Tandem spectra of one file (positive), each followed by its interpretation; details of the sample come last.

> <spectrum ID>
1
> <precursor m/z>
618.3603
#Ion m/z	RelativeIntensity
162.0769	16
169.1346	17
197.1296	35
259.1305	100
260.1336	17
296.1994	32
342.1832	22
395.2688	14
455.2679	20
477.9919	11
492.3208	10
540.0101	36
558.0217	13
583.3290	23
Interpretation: Low-mass fragments fit 169.1346 C9H17N2O+. tR 260 s.

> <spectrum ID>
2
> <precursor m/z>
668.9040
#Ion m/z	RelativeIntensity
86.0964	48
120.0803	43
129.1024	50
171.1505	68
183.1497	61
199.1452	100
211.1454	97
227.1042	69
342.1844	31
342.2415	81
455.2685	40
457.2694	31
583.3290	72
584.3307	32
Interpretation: Low-mass fragments fit 171.1505 C9H19N2O+, 86.0964 C5H12N+. tR 271 s.

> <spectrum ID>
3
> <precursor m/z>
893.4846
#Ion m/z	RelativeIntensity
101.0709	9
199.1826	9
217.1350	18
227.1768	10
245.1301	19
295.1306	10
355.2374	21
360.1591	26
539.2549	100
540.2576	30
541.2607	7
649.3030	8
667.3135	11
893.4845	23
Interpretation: Tentative composition C45H65N8O11+. Another ion of the same compound would help confirm this. tR 272 s.
Fragment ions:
  893.4845 = precursor
  245.1301 = C14H17N2O2+
  227.1768 = C12H23N2O2+
  217.1350 = C13H17N2O+
  101.0709 = C4H9N2O+

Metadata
Organism or sample type: Mus musculus
Mass spectrometer: impact
Method: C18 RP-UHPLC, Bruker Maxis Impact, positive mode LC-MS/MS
